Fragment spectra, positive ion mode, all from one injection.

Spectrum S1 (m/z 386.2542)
165.0912;999 (C10H13O2+)
234.0796;144
275.1637;141 (C17H23O3+)
166.0948;131
147.0806;125 (C10H11O+)
126.0221;105
316.1913;104 (C19H26NO3+)
261.1481;86
315.1949;67 (C20H27O3+)
229.1583;64
161.0983;62
269.1894;61 (C19H25O+)
333.2135;50
86.0974;42
Assignment: C20H36NO6+; most likely C20H32O6 as [M+NH4]+. No structure assigned. A better scan would help confirm this. Confidence 0.78. Elutes at 3.0 min.

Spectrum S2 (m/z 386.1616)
165.0912;999 (C10H13O2+)
234.0794;132 (C9H16NO4S+)
275.1639;124 (C17H23O3+)
166.0948;118
261.1482;104 (C16H21O3+)
126.0221;104 (C2H8NO3S+)
147.0807;91 (C10H11O+)
316.1916;73
269.1898;55
315.2010;53
161.0963;45 (C11H13O+)
229.1585;45 (C16H21O+)
251.1796;40
333.2133;40
Assignment: [M+H]+ of C18H27NO6S; best candidate, uncertain: alpha-CEHC taurine, Cc1c(C)c2c(c(C)c1O)CCC(C)(CCC(=O)NCCS(=O)(=O)O)O2. Confidence 0.65. Elutes at 3.0 min.
Chance of each structure for C18H27NO6S [M+H]+: alpha-CEHC taurine, Cc1c(C)c2c(c(C)c1O)CCC(C)(CCC(=O)NCCS(=O)(=O)O)O2 65% | something else 35%

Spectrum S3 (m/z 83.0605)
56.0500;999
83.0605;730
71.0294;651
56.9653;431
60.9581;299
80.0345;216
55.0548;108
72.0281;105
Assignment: Composition C4H7N2+; not identified further. A better scan would help confirm this. Elutes at 3.0 min.

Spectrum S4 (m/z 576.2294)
209.1327;999 (C16H17+)
126.0222;491 (C2H8NO3S+)
333.2211;334 (C24H29O+)
351.2321;334 (C24H31O2+)
476.2471;323 (C26H38NO5S+)
210.1361;155
86.0965;139 (C5H12N+)
315.2101;123 (C24H27+)
477.2509;119
227.1438;110 (C16H19O+)
70.0653;108 (C4H8N+)
334.2244;100
173.0960;89 (C12H13O+)
352.2356;87
Assignment: Ion formula probably C26H42NO9S2+. Confidence 0.69. Elutes at 3.0 min.

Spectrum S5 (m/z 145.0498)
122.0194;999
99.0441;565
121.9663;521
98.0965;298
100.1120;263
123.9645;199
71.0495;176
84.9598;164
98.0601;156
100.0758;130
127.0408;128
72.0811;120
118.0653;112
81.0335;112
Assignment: Composition C6H9O4+; not identified further. Much of the strong signal is not assigned to this ion. Elutes at 3.0 min.

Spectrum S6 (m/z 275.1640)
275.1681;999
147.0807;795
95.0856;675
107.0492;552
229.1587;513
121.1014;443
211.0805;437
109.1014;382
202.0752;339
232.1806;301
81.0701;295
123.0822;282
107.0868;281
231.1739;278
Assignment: Precursor loses CO2 to 231.1739, CH2O2 to 229.1587. Ranked ion formulas (unconfirmed): C17H23O3+ (score 0.71, explains 56%). Assuming C17H23O3+: peaks explained: 231.1739 C16H23O+, 229.1587 C16H21O+, 147.0807 C10H11O+, 121.1014 C9H13+, 109.1014 C8H13+, 107.0492 C7H7O+, 95.0856 C7H11+, 81.0701 C6H9+. Elutes at 3.0 min.

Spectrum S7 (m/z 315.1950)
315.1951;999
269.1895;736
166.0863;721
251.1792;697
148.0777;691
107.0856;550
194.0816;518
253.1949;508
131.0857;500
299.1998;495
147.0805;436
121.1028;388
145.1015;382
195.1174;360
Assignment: Precursor loses CH2O2 to 269.1895, CH2O2 + H2O to 251.1792. By mass alone: 145.1015 C11H13+, 131.0857 C10H11+, 107.0856 C8H11+. Elutes at 3.0 min.

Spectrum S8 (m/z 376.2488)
376.2485;999 (C22H34NO4+ precursor)
208.1334;971 (C12H18NO2+)
330.2422;340 (C21H32NO2+)
209.1366;157
86.0964;110 (C5H12N+)
331.2458;93
115.0756;80 (C6H11O2+)
126.0221;78
70.0655;74 (C4H8N+)
207.1414;71
109.1023;71
81.0708;70 (C6H9+)
95.0864;69 (C7H11+)
191.1460;68
Assignment: Ion formula probably C22H34NO4+. A better scan would help confirm this. Confidence 0.78. Elutes at 3.1 min.

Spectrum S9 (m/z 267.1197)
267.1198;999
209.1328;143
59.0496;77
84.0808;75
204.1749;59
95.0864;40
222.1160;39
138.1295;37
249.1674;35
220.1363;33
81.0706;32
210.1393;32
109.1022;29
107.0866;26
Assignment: By mass alone: 84.0808 C5H10N+, 81.0706 C6H9+, 59.0496 C3H7O+. Elutes at 3.1 min.

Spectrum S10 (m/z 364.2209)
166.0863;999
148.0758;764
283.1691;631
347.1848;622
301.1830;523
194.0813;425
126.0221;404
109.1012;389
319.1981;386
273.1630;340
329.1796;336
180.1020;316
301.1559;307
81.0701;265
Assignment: Likely calcium adduct ion: CaC16H38NO3S+. Confidence 0.51. Elutes at 3.1 min.

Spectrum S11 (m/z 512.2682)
209.1326;999 (C16H17+)
126.0221;597 (C2H8NO3S+)
333.2208;306 (C24H29O+)
351.2322;258 (C24H31O2+)
476.2471;228 (C26H38NO5S+)
210.1360;177
478.2617;171
335.2357;165 (C24H31O+)
353.2480;107 (C24H33O2+)
227.1434;94 (C16H19O+)
315.2105;92 (C24H27+)
208.0640;90 (C7H14NO4S+)
86.0964;89 (C5H12N+)
119.0857;79 (C9H11+)
Assignment: Ion formula probably C26H42NO7S+. Class: Steroids and steroid derivatives. Confidence 0.78. Elutes at 3.1 min.

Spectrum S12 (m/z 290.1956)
166.0863;999
81.0701;529 (C6H9+)
273.1889;513
95.0856;469 (C7H11+)
147.0808;410 (C10H11O+)
119.0857;400 (C9H11+)
93.0700;390 (C7H9+)
105.0699;374 (C8H9+)
69.0701;349 (C5H9+)
145.1012;347 (C11H13+)
227.1443;324
109.1012;306 (C8H13+)
121.1014;299 (C9H13+)
133.1027;297
Assignment: Ion formula probably C14H28NO5+. A better scan would help confirm this. Confidence 0.86. Elutes at 3.1 min.

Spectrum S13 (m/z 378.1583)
207.1382;999 (C13H19O2+)
191.1433;975 (C13H19O+)
342.1366;477 (C16H24NO5S+)
303.1331;388
254.1021;347 (C12H16NO5+)
217.1227;316 (C14H17O2+)
126.0221;290 (C2H8NO3S+)
135.0809;258 (C9H11O+)
235.1362;253 (C11H23O3S+)
175.1118;189 (C12H15O+)
257.1323;183
189.1280;180 (C13H17O+)
208.1422;154
95.0865;154 (C7H11+)
Assignment: Ion formula probably C16H28NO7S+. Confidence 0.52. Elutes at 3.1 min.

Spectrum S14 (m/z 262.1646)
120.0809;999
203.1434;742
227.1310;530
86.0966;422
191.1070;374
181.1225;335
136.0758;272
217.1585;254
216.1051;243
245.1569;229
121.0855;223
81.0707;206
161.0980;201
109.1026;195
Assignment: Composition C12H24NO5+; not identified further. A better scan would help confirm this. Elutes at 3.1 min.

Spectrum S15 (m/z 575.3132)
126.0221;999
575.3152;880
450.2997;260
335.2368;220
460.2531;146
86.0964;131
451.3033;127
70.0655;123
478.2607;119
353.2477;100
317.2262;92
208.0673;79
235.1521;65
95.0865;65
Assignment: By mass alone: 86.0964 C5H12N+, 70.0655 C4H8N+. Elutes at 3.1 min.

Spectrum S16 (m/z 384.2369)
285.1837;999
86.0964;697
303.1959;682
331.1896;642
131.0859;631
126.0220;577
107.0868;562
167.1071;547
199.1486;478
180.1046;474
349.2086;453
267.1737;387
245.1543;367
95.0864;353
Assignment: Composition C20H34NO6+; not identified further. Elutes at 3.1 min.

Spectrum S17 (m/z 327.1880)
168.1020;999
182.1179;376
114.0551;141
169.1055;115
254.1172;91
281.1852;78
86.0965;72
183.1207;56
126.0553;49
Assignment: By mass alone: 114.0551 C5H8NO2+, 86.0965 C5H12N+. Elutes at 3.1 min.

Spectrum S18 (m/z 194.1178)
194.1179;999 (C11H16NO2+ precursor)
135.0443;501 (C8H7O2+)
148.0758;225 (C9H10NO+)
58.0656;196 (C3H8N+)
146.0635;128
93.0708;85 (C7H9+)
135.1185;79
177.0567;78
136.0492;77
81.0705;63 (C6H9+)
107.0866;63
107.0501;53 (C7H7O+)
105.0705;40 (C8H9+)
149.0976;39
Assignment: C11H16NO2+; most likely C11H15NO2 as [M+H]+. No structure assigned. Confidence 0.77. Elutes at 3.1 min.

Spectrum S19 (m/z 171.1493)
171.1493;999 (C9H19N2O+ precursor)
89.0710;838 (C3H9N2O+)
72.0447;558 (C3H6NO+)
83.0856;170 (C6H11+)
150.0143;157
148.9771;132
55.0548;107 (C4H7+)
122.0210;89
126.0929;52
90.0753;51
86.0974;46 (C5H12N+)
125.9626;43
130.9682;43
125.0978;39
Assignment: [M+H]+ of C9H18N2O; best candidate, uncertain: 3-Cyclohexyl-1,1-dimethylurea, CN(C)C(=O)NC1CCCCC1. Confidence 0.62. Elutes at 3.1 min.
Chance of each structure for C9H18N2O [M+H]+: 3-Cyclohexyl-1,1-dimethylurea, CN(C)C(=O)NC1CCCCC1 62% | something else 38%

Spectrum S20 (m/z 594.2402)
335.2363;999 (C24H31O+)
126.0221;880 (C2H8NO3S+)
478.2624;715
460.2517;482
208.0639;472 (C7H14NO4S+)
336.2396;289
479.2657;253
317.2258;244 (C24H29+)
227.1429;204 (C16H19O+)
353.2473;176 (C24H33O2+)
253.1583;158 (C18H21O+)
461.2551;156
235.1478;156 (C18H19+)
209.1325;115 (C16H17+)
Assignment: C26H44NO10S2+; most likely C26H43NO10S2 as [M+H]+. No structure assigned. Class: Steroids and steroid derivatives. Confidence 0.81. Elutes at 3.2 min.
Chance of each structure for C26H43NO10S2 [M+H]+: CC(CCC(=O)NCCS(=O)(=O)O)C1CCC2C3C(OS(=O)(=O)O)CC4CC(=O)CCC4(C)C3CC(O)C12C (in silico) 10% | CC(CCC(=O)NCCS(=O)(=O)O)C1CCC2C3C(=O)CC4CC(OS(=O)(=O)O)CCC4(C)C3CC(O)C12C (in silico) 4% | CC(CCC(=O)NCCS(=O)(=O)O)C1CCC2C3C(O)CC4CC(=O)CCC4(C)C3CC(OS(=O)(=O)O)C12C (in silico) 3% | something else 83%

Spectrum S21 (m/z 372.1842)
247.1690;999 (C16H23O2+)
70.0654;233 (C4H8N+)
248.1724;201
201.1641;196 (C15H21+)
145.1013;171 (C11H13+)
159.1168;168 (C12H15+)
191.1069;115 (C12H15O2+)
205.1226;72 (C13H17O2+)
219.1743;65 (C15H23O+)
329.1856;63
372.1845;61 (C18H30NO5S+ precursor)
229.1586;51 (C16H21O+)
275.1637;49 (C17H23O3+)
205.1585;44 (C14H21O+)
Assignment: Ion formula probably C18H30NO5S+. Confidence 0.54. Elutes at 3.2 min.

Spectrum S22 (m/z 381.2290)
175.1118;999 (C12H15O+)
193.1226;908 (C12H17O2+)
363.2167;644 (C21H31O5+)
345.2059;517 (C21H29O4+)
147.1169;476 (C11H15+)
364.2200;214
176.1152;159
346.2086;146
194.1261;145
105.0699;135 (C8H9+)
228.0479;102
119.0855;88 (C9H11+)
95.0855;84 (C7H11+)
81.0699;78 (C6H9+)
Assignment: C21H33O6+; most likely C21H32O6 as [M+H]+. No structure assigned. Confidence 0.75. Elutes at 3.2 min.

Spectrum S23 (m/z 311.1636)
311.1633;999 (C20H23O3+ precursor)
267.1737;177 (C19H23O+)
250.1350;170 (C18H18O+•)
145.1013;126 (C11H13+)
265.1583;122 (C19H21O+)
223.1481;121 (C17H19+)
268.1451;116 (C18H20O2+•)
145.0650;105 (C10H9O+)
147.0806;103 (C10H11O+)
131.0858;100 (C10H11+)
195.1169;100 (C15H15+)
247.1488;95 (C19H19+)
237.1637;94 (C18H21+)
153.0913;73 (C9H13O2+)
Assignment: Ion formula probably C20H23O3+. A better scan would help confirm this. Confidence 0.75. Elutes at 3.2 min.

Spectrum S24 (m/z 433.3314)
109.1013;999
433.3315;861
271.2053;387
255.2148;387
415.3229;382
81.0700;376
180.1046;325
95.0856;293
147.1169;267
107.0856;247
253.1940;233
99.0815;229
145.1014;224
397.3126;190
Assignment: By mass alone: 147.1169 C11H15+, 145.1014 C11H13+, 109.1013 C8H13+, 107.0856 C8H11+, 95.0856 C7H11+, 81.0700 C6H9+. Elutes at 3.2 min.

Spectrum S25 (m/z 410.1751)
243.1489;999 (C15H19N2O+)
285.1589;504 (C17H21N2O2+)
244.1522;179
410.1733;140 (C19H28N3O5S+ precursor)
286.1623;117
103.0389;58 (C4H7O3+)
287.1119;52
126.0220;50 (C2H8NO3S+)
231.1501;48 (C14H19N2O+)
70.0655;42 (C4H8N+)
116.0709;41 (C5H10NO2+)
Assignment: Ion formula probably C19H28N3O5S+. Confidence 0.58. Elutes at 3.2 min.

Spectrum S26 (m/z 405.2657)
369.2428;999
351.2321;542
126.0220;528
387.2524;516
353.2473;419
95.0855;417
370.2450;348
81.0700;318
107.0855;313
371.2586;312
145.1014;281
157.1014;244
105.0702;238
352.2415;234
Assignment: By mass alone: 157.1014 C12H13+, 145.1014 C11H13+, 107.0855 C8H11+, 105.0702 C8H9+, 95.0855 C7H11+, 81.0700 C6H9+. Elutes at 3.2 min.

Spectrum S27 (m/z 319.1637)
166.0863;999 (C9H12NO2+)
148.0758;824 (C9H10NO+)
168.1020;624 (C9H14NO2+)
194.0815;521 (C10H12NO3+)
150.0915;498 (C9H12NO+)
178.0864;396 (C10H12NO2+)
108.0809;330 (C7H10N+)
126.0915;276 (C7H12NO+)
275.1748;202 (C16H23N2O2+)
303.1684;199
273.1633;190
196.0975;162 (C10H14NO3+)
301.1582;148
167.0900;140
Assignment: C17H23N2O4+; most likely C17H22N2O4 as [M+H]+. No structure assigned. Confidence 0.81. Elutes at 3.2 min.

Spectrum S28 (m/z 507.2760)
507.2743;999 (C23H43N2O8S+ precursor)
126.0222;648 (C2H8NO3S+)
85.0285;578 (C4H5O2+)
382.2585;539 (C21H36NO5+)
221.1537;374 (C14H21O2+)
60.0812;302 (C3H10N+)
144.1021;267 (C7H14NO2+)
203.1431;253 (C14H19O+)
119.0857;245 (C9H11+)
175.1482;192 (C13H19+)
185.1326;186 (C14H17+)
137.0963;170 (C9H13O+)
383.2625;146
107.0857;144 (C8H11+)
Assignment: C23H43N2O8S+; most likely C23H42N2O8S as [M+H]+. No structure assigned. Confidence 0.78. Elutes at 3.2 min.
Chance of each structure for C23H42N2O8S [M+H]+: C[N+](C)(C)CC(CC(=O)[O-])OC(=O)CCCCCCCC=CCCCC(=O)NCCS(=O)(=O)O (in silico) 11% | something else 89%

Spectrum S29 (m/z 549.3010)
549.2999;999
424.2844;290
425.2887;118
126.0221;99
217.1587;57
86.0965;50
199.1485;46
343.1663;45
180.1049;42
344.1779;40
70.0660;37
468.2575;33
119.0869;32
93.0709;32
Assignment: By mass alone: 86.0965 C5H12N+, 70.0660 C4H8N+. Elutes at 3.2 min.

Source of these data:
Organism or sample type: Mus musculus
MS platform: Q-Exactive
Preparation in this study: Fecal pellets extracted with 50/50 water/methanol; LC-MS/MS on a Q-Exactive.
Time: collection 15
Latitude and longitude as deposited: 32.84 N, 117.26 W
Medium: high-fat diet
Genotype: LDLR knockout
Treatment: intermittent hypoxia (IHH)
Cage: 1
Setting: In chamber
Extract: 50/50 water/methanol
Dose: 8 weeks
Material: feces
Title: Mouse Fecal Metabolites
